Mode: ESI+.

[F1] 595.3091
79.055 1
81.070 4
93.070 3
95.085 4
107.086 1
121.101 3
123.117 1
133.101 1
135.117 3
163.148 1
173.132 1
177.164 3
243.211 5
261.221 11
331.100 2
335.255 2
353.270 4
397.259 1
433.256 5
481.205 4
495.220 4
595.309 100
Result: Candidate ion formulas, none certain: C29H48NaO11+, score 0.13. Neutral losses: C6H10O5 to 433.256. Low-mass fragments fit 173.132 C13H17+, 163.148 C12H19+, 135.117 C10H15+, 133.101 C10H13+, 123.117 C9H15+, 121.101 C9H13+, 107.086 C8H11+, 95.085 C7H11+, 93.070 C7H9+, 81.070 C6H9+, 79.055 C6H7+. Elutes at 205 s.

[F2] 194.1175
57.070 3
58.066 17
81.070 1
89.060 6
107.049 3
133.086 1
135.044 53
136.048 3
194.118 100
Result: Ion C11H16NO2+, likely [M]+ of C11H16NO2; structure open. Confidence 0.87. Elutes at 199 s.
Chance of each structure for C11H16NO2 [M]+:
- (4-carboxyphenyl)methyl-trimethylazanium, C[N+](C)(C)Cc1ccc(C(=O)O)cc1, p=57%
- (3-carboxyphenyl)methyl-trimethylazanium, C[N+](C)(C)Cc1cccc(C(=O)O)c1, p=6%
- none of these, p=37%
Peak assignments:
- 57.070 C4H9+
- 58.066 C3H8N+
- 107.049 C7H7O+ (C4H9NO lost)
- 135.044 C8H7O2+ (C3H9N lost)
- 194.118 C11H16NO2+ (precursor)

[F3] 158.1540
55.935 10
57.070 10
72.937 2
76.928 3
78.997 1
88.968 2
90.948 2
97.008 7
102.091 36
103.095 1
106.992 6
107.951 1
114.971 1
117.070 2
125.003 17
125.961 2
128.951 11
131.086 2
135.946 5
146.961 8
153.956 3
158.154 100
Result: Ion C9H20NO+, likely [M+H]+ of C9H19NO; structure open. Elutes at 198 s.

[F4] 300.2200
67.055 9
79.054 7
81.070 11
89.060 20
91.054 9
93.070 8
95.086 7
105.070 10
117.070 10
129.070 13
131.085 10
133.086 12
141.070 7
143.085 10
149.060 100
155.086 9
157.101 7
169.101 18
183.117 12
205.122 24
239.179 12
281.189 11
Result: Low-mass fragments fit 95.086 C7H11+, 93.070 C7H9+, 91.054 C7H7+, 89.060 C4H9O2+, 81.070 C6H9+, 79.054 C6H7+, 67.055 C5H7+. Often a marker: 89.060 (polyethylene glycol unit); isomers are possible. Elutes at 202 s.

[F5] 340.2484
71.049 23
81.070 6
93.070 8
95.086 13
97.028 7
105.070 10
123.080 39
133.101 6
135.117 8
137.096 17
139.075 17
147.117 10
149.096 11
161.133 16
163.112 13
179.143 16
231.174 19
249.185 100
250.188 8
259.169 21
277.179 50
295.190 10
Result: Ion C19H34NO4+, likely [M+NH4]+ of C19H30O4; structure open. Confidence 0.82. Elutes at 205 s.
Peak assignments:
- 71.049 C4H7O+
- 81.070 C6H9+
- 93.070 C7H9+
- 95.086 C7H11+
- 97.028 C5H5O2+
- 105.070 C8H9+
- 123.080 C8H11O+
- 133.101 C10H13+
- 135.117 C10H15+
- 137.096 C9H13O+
- 139.075 C8H11O2+
- 147.117 C11H15+
- 149.096 C10H13O+
- 161.133 C12H17+
- 163.112 C11H15O+
- 179.143 C12H19O+
- 231.174 C16H23O+
- 249.185 C16H25O2+ (C3H9NO2 lost)
- 259.169 C17H23O2+ (C2H11NO2 lost)
- 277.179 C17H25O3+ (C2H9NO lost)
- 295.190 C17H27O4+ (C2H7N lost)

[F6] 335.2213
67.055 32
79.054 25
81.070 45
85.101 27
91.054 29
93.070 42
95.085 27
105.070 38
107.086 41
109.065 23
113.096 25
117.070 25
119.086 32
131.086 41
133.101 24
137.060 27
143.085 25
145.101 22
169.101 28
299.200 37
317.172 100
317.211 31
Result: Ion formula C20H31O4+; adduct and structure open. Confidence 1.00. Elutes at 202 s.
Peak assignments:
- 67.055 C5H7+
- 79.054 C6H7+
- 81.070 C6H9+
- 85.101 C6H13+
- 91.054 C7H7+
- 93.070 C7H9+
- 95.085 C7H11+
- 105.070 C8H9+
- 107.086 C8H11+
- 109.065 C7H9O+
- 113.096 C7H13O+
- 117.070 C9H9+
- 119.086 C9H11+
- 131.086 C10H11+
- 133.101 C10H13+
- 137.060 C8H9O2+
- 143.085 C11H11+
- 145.101 C11H13+
- 169.101 C13H13+
- 299.200 C20H27O2+ (2 H2O lost)
- 317.211 C20H29O3+ (H2O lost)

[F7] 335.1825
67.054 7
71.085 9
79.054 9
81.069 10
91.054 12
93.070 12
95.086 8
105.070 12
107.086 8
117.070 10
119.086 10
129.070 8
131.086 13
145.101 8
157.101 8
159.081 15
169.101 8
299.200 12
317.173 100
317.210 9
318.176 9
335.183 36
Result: Ion C17H28NaO5+, likely [M+Na]+ of C17H28O5; structure open. Confidence 0.76. Elutes at 203 s.
Peak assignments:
- 67.054 C5H7+
- 71.085 C5H11+
- 79.054 C6H7+
- 81.069 C6H9+
- 91.054 C7H7+
- 93.070 C7H9+
- 95.086 C7H11+
- 105.070 C8H9+
- 107.086 C8H11+
- 117.070 C9H9+
- 119.086 C9H11+
- 129.070 C10H9+
- 131.086 C10H11+
- 145.101 C11H13+
- 157.101 C12H13+
- 159.081 C11H11O+
- 169.101 C13H13+
- 317.173 C17H26NaO4+ (H2O lost)
- 335.183 C17H28NaO5+ (precursor)

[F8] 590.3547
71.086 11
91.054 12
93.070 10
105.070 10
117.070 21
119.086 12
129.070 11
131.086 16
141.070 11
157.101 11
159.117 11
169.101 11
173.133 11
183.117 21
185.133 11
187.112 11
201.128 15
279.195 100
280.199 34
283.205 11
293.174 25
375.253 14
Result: Ion C29H52NO11+, likely [M+NH4]+ of C29H48O11; structure open. A better scan would help confirm this. Confidence 0.70. Elutes at 204 s.
Peak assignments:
- 71.086 C5H11+
- 91.054 C7H7+
- 93.070 C7H9+
- 105.070 C8H9+
- 117.070 C9H9+
- 119.086 C9H11+
- 129.070 C10H9+
- 131.086 C10H11+
- 141.070 C11H9+
- 157.101 C12H13+
- 159.117 C12H15+
- 169.101 C13H13+
- 173.133 C13H17+
- 183.117 C14H15+
- 185.133 C14H17+
- 187.112 C13H15O+
- 201.128 C14H17O+
- 279.195 C17H27O3+
- 283.205 C20H27O+
- 293.174 C17H25O4+

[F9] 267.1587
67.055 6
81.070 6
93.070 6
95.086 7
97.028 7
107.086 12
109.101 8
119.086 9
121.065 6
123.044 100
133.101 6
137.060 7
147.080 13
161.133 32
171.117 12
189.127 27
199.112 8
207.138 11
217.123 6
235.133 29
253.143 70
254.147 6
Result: Ion C15H23O4+, likely [M+H]+ of C15H22O4; structure open. Confidence 0.88. Elutes at 206 s.
Peak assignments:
- 67.055 C5H7+
- 81.070 C6H9+
- 93.070 C7H9+
- 95.086 C7H11+
- 97.028 C5H5O2+
- 107.086 C8H11+
- 109.101 C8H13+
- 119.086 C9H11+
- 121.065 C8H9O+
- 123.044 C7H7O2+
- 133.101 C10H13+
- 137.060 C8H9O2+
- 147.080 C10H11O+
- 161.133 C12H17+
- 171.117 C13H15+ (C2H8O4 lost)
- 189.127 C13H17O+ (C2H6O3 lost)
- 199.112 C14H15O+ (CH8O3 lost)
- 207.138 C13H19O2+ (C2H4O2 lost)
- 217.123 C14H17O2+ (CH6O2 lost)
- 235.133 C14H19O3+ (CH4O lost)
- 253.143 C14H21O4+ (CH2 lost)

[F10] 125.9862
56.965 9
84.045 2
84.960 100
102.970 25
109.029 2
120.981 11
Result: Likely calcium adduct ion: CaC3H4NO2+. Confidence 0.65. Elutes at 201 s.

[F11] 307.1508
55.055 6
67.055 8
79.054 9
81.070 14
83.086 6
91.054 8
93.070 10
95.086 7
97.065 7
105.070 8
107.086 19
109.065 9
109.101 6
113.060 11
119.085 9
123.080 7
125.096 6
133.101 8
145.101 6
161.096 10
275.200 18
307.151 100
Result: Best ion formula, uncertain: C15H24NaO5+. Another ion of the same compound would help confirm this. Confidence 0.85. Elutes at 204 s.
Peak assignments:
- 55.055 C4H7+
- 67.055 C5H7+
- 79.054 C6H7+
- 81.070 C6H9+
- 83.086 C6H11+
- 91.054 C7H7+
- 93.070 C7H9+
- 95.086 C7H11+
- 97.065 C6H9O+
- 105.070 C8H9+
- 107.086 C8H11+
- 109.065 C7H9O+
- 109.101 C8H13+
- 113.060 C6H9O2+
- 119.085 C9H11+
- 123.080 C8H11O+
- 125.096 C8H13O+
- 133.101 C10H13+
- 145.101 C11H13+
- 161.096 C11H13O+
- 307.151 C15H24NaO5+ (precursor)

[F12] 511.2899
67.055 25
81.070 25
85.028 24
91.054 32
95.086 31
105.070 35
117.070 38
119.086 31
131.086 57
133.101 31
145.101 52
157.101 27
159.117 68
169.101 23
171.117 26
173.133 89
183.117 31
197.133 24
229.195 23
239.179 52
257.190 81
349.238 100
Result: Tentatively the lipid MGMG 18:5 (C27H42O9, [M+H]+). Confidence 0.67. Elutes at 198 s.
Peak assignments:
- 67.055 C5H7+
- 81.070 C6H9+
- 85.028 C4H5O2+
- 91.054 C7H7+
- 95.086 C7H11+
- 105.070 C8H9+
- 117.070 C9H9+
- 119.086 C9H11+
- 131.086 C10H11+
- 133.101 C10H13+
- 145.101 C11H13+
- 157.101 C12H13+
- 159.117 C12H15+
- 169.101 C13H13+
- 171.117 C13H15+
- 173.133 C13H17+
- 183.117 C14H15+
- 197.133 C15H17+
- 229.195 C17H25+
- 239.179 C18H23+
- 257.190 C18H25O+
- 349.238 C21H33O4+

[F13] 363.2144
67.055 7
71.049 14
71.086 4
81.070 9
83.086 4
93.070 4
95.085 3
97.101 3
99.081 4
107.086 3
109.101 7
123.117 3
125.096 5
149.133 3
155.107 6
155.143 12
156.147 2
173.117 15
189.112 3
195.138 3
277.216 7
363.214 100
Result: Best ion formula, uncertain: C19H32NaO5+. Confidence 0.50. Elutes at 212 s.
Peak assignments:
- 67.055 C5H7+
- 71.049 C4H7O+
- 71.086 C5H11+
- 81.070 C6H9+
- 83.086 C6H11+
- 93.070 C7H9+
- 95.085 C7H11+
- 97.101 C7H13+
- 99.081 C6H11O+
- 107.086 C8H11+
- 109.101 C8H13+
- 123.117 C9H15+
- 125.096 C8H13O+
- 149.133 C11H17+
- 155.107 C9H15O2+
- 155.143 C10H19O+
- 173.117 C9H17O3+
- 189.112 C9H17O4+
- 195.138 C12H19O2+
- 363.214 C19H32NaO5+ (precursor)

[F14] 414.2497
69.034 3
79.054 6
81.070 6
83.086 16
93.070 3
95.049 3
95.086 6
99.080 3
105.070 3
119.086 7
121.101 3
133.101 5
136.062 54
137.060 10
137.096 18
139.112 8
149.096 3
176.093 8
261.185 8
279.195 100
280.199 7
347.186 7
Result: Ion C21H36NO7+, likely [M+NH4]+ of C21H32O7; structure open. A better scan would help confirm this. Confidence 0.88. Elutes at 209 s.
Peak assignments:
- 79.054 C6H7+
- 81.070 C6H9+
- 83.086 C6H11+
- 95.086 C7H11+
- 119.086 C9H11+
- 133.101 C10H13+
- 137.060 C8H9O2+
- 137.096 C9H13O+
- 139.112 C9H15O+
- 261.185 C17H25O2+
- 279.195 C17H27O3+
- 347.186 C20H27O5+ (CH9NO2 lost)

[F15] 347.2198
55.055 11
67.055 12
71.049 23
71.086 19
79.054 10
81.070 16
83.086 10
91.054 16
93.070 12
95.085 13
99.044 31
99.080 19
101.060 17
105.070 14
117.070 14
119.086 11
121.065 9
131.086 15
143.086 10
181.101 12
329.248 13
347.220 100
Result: Best ion formula, uncertain: C21H31O4+. Confidence 0.86. Elutes at 214 s.
Peak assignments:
- 55.055 C4H7+
- 67.055 C5H7+
- 71.049 C4H7O+
- 71.086 C5H11+
- 79.054 C6H7+
- 81.070 C6H9+
- 83.086 C6H11+
- 91.054 C7H7+
- 93.070 C7H9+
- 95.085 C7H11+
- 99.044 C5H7O2+
- 99.080 C6H11O+
- 101.060 C5H9O2+
- 105.070 C8H9+
- 117.070 C9H9+
- 119.086 C9H11+
- 121.065 C8H9O+
- 131.086 C10H11+
- 143.086 C11H11+
- 181.101 C14H13+
- 347.220 C21H31O4+ (precursor)

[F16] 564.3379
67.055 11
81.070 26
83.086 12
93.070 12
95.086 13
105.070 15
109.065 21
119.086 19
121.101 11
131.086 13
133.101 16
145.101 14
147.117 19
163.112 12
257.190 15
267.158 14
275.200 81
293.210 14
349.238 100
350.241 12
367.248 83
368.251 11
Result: Ion C27H50NO11+, likely [M+NH4]+ of C27H46O11; structure open. Confidence 0.98. Elutes at 193 s.
Peak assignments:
- 67.055 C5H7+
- 81.070 C6H9+
- 83.086 C6H11+
- 93.070 C7H9+
- 95.086 C7H11+
- 105.070 C8H9+
- 109.065 C7H9O+
- 119.086 C9H11+
- 121.101 C9H13+
- 131.086 C10H11+
- 133.101 C10H13+
- 145.101 C11H13+
- 147.117 C11H15+
- 163.112 C11H15O+
- 257.190 C18H25O+
- 267.158 C15H23O4+
- 275.200 C18H27O2+
- 293.210 C18H29O3+
- 367.248 C21H35O5+

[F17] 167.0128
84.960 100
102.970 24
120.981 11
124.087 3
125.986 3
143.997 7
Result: Likely calcium adduct ion: CaC5H7N2O2+. Confidence 0.89. Elutes at 207 s.

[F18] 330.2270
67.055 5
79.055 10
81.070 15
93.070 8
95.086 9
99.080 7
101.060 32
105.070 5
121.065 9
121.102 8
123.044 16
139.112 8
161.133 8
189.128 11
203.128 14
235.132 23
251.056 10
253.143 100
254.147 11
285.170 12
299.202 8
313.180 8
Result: Best ion formula, uncertain: C17H32NO5+. Confidence 0.85. Elutes at 203 s.
Peak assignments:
- 67.055 C5H7+
- 79.055 C6H7+
- 81.070 C6H9+
- 93.070 C7H9+
- 95.086 C7H11+
- 99.080 C6H11O+
- 101.060 C5H9O2+
- 105.070 C8H9+
- 121.065 C8H9O+
- 121.102 C9H13+
- 123.044 C7H7O2+
- 139.112 C9H15O+
- 161.133 C12H17+
- 203.128 C10H19O4+
- 235.132 C14H19O3+ (C3H13NO2 lost)
- 253.143 C14H21O4+ (C3H11NO lost)
- 285.170 C15H25O5+ (C2H7N lost)

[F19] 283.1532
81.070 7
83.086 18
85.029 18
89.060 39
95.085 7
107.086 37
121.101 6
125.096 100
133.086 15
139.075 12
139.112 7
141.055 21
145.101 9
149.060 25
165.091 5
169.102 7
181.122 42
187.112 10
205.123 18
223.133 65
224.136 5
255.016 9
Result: Ion C15H23O5+, likely [M+H]+ of C15H22O5; structure open. Confidence 0.86. Elutes at 194 s.
Peak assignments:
- 81.070 C6H9+
- 83.086 C6H11+
- 85.029 C4H5O2+
- 89.060 C4H9O2+
- 95.085 C7H11+
- 107.086 C8H11+
- 121.101 C9H13+
- 125.096 C8H13O+
- 133.086 C6H13O3+
- 139.075 C8H11O2+
- 139.112 C9H15O+
- 141.055 C7H9O3+
- 145.101 C11H13+
- 149.060 C9H9O2+
- 165.091 C10H13O2+
- 169.102 C13H13+
- 181.122 C11H17O2+
- 187.112 C13H15O+ (C2H8O4 lost)
- 205.123 C13H17O2+ (C2H6O3 lost)
- 223.133 C13H19O3+ (C2H4O2 lost)

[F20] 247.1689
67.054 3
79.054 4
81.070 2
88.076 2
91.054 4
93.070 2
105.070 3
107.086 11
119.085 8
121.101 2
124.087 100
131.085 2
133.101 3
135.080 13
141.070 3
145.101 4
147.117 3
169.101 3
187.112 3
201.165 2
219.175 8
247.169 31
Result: Ion formula C16H23O2+; adduct and structure open. Elutes at 212 s.

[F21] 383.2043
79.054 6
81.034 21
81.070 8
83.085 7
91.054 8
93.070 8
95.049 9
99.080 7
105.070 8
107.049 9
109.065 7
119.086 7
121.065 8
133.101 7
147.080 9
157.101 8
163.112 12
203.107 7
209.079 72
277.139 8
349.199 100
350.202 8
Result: Best ion formula, uncertain: C18H32NaO7+. The call may need more than this one scan. Confidence 0.53. Elutes at 199 s.
Chance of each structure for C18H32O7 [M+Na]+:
- Tributyl citrate, CCCCOC(=O)CC(O)(CC(=O)OCCCC)C(=O)OCCCC, p=26%
- tris(2-methylpropyl) 2-hydroxypropane-1,2,3-tricarboxylate, CC(C)COC(=O)CC(O)(CC(=O)OCC(C)C)C(=O)OCC(C)C, p=4%
- dibutyl 2-(1-butylperoxyethenyl)-2-hydroxybutanedioate, C=C(OOCCCC)C(O)(CC(=O)OCCCC)C(=O)OCCCC, p=4%
- none of these, p=66%
Peak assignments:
- 79.054 C6H7+
- 81.034 C5H5O+
- 81.070 C6H9+
- 83.085 C6H11+
- 91.054 C7H7+
- 93.070 C7H9+
- 95.049 C6H7O+
- 99.080 C6H11O+
- 105.070 C8H9+
- 107.049 C7H7O+
- 109.065 C7H9O+
- 119.086 C9H11+
- 121.065 C8H9O+
- 133.101 C10H13+
- 147.080 C10H11O+
- 157.101 C12H13+
- 163.112 C11H15O+
- 203.107 C13H15O2+
- 209.079 C9H14NaO4+
- 277.139 C14H22NaO4+

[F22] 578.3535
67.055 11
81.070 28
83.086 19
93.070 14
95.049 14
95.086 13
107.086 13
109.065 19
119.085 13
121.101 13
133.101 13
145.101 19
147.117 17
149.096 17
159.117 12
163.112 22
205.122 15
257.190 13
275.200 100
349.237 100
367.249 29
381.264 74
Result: Ion C28H52NO11+, likely [M+NH4]+ of C28H48O11; structure open. Confidence 0.92. Elutes at 210 s.
Peak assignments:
- 67.055 C5H7+
- 81.070 C6H9+
- 83.086 C6H11+
- 93.070 C7H9+
- 95.049 C6H7O+
- 95.086 C7H11+
- 107.086 C8H11+
- 109.065 C7H9O+
- 119.085 C9H11+
- 121.101 C9H13+
- 133.101 C10H13+
- 145.101 C11H13+
- 147.117 C11H15+
- 149.096 C10H13O+
- 159.117 C12H15+
- 163.112 C11H15O+
- 205.122 C13H17O2+
- 257.190 C18H25O+
- 275.200 C18H27O2+
- 367.249 C21H35O5+
- 381.264 C22H37O5+

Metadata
Source given for the study: environmental samples
Mass spectrometer: Q Exactive
Preparation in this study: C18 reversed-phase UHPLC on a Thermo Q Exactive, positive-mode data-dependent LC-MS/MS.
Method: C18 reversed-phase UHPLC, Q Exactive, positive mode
Study: EMP 500 Metabolomics
